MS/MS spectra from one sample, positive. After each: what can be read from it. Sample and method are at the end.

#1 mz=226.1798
55.0190 (50)  55.0548 (84) [C4H7+]
56.0497 (39) [C3H6N+]  67.0534 (54) [C5H7+]
69.0710 (44)  79.0537 (72) [C6H7+]
81.0695 (56) [C6H9+]  83.0844 (33)
85.0645 (50) [C5H9O+]  93.0687 (49)
95.0843 (100)  111.0817 (28)
121.1015 (32) [C9H13+]  131.0818 (27)
The ion is C13H24NO2+. Confidence 1.00. RT = 112.4 min

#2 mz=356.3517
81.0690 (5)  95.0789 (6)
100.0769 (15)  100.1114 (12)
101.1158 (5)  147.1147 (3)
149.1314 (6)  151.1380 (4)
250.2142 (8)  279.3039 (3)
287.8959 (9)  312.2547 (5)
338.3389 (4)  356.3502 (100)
Tentative composition C22H46NO2+. RT = 112.7 min

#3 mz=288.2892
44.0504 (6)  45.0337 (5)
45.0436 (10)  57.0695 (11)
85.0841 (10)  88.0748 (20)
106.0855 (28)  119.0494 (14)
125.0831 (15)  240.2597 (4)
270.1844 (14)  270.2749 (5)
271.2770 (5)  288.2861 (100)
Ranked ion formulas (unconfirmed): C17H38NO2+, score 0.84. Top candidate: [M+H]+ of C17H37NO2. Under C17H38NO2+: fragment formulas: 106.0855 C4H12NO2+, 88.0748 C4H10NO+, 57.0695 C4H9+, 45.0337 C2H5O+. RT = 113.1 min

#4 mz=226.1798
57.0700 (13) [C4H9+]  69.0688 (21)
72.0808 (34) [C4H10N+]  81.0699 (100) [C6H9+]
83.0848 (53) [C6H11+]  86.0962 (17) [C5H12N+]
93.0740 (17)  95.0847 (16) [C7H11+]
110.0945 (40)  114.0883 (16)
119.0832 (27)  131.0821 (20)
135.1174 (19) [C10H15+]  173.1317 (32) [C13H17+]
Tentative composition C13H24NO2+. Confidence 0.87. RT = 116.9 min

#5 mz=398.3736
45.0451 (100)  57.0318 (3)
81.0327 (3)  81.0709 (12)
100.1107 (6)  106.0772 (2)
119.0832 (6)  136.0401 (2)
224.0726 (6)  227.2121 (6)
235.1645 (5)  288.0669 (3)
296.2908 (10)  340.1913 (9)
Ranked ion formulas (unconfirmed): C23H48N3O2+, score 0.12. RT = 117.0 min

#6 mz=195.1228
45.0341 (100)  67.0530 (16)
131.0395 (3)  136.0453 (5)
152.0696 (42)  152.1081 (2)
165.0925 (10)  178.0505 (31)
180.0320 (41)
Ion C8H19O5+, likely [M+H]+ of C8H18O5; structure open. RT = 117.1 min

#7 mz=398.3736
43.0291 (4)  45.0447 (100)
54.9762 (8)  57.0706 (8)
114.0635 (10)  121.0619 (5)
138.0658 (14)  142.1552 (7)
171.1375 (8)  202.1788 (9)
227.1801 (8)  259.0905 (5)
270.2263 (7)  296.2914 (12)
Ranked ion formulas (unconfirmed): C23H48N3O2+, score 0.22. Small ions: 138.0658 C6H8N3O+, 57.0706 C4H9+. RT = 118.2 min

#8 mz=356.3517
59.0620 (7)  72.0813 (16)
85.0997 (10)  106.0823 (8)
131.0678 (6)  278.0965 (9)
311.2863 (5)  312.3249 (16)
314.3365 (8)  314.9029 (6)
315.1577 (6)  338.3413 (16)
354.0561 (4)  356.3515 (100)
The ion is C22H46NO2+. RT = 118.5 min

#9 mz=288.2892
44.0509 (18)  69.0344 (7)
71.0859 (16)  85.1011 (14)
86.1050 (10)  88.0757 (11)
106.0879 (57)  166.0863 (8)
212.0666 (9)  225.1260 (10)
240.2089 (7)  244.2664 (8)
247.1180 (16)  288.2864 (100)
Small ions: 88.0757 C4H10NO+, 85.1011 C6H13+, 71.0859 C5H11+. RT = 118.6 min

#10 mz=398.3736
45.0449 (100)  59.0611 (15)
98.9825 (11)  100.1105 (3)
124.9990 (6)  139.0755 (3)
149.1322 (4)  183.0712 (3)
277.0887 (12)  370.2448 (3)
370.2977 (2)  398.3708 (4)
Ranked ion formulas (unconfirmed): C23H48N3O2+, score 0.37. Small ions: 59.0611 C2H7N2+. RT = 119.0 min

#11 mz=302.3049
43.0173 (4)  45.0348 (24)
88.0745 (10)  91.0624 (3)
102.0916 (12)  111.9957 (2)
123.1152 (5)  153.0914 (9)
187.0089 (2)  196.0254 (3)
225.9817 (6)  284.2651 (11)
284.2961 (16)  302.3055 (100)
Tentative composition C18H40NO2+. RT = 119.1 min

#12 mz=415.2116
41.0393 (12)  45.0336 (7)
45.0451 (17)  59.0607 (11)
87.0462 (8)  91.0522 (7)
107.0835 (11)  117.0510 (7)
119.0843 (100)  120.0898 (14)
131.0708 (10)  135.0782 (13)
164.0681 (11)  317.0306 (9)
Ion C24H31O6+, likely [M+H]+ of C24H30O6; structure open. RT = 119.1 min

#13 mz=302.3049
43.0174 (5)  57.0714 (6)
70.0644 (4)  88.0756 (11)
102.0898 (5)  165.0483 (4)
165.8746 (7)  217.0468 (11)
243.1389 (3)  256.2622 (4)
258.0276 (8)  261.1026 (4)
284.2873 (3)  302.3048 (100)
Tentative composition C18H40NO2+. RT = 119.8 min

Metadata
Source: Homo sapiens
Instrument: 6545 Q-TOF LC/MS
Study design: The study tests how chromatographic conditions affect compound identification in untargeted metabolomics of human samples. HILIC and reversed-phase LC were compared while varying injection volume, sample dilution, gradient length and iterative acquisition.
Dose: 15 uL injection
Title: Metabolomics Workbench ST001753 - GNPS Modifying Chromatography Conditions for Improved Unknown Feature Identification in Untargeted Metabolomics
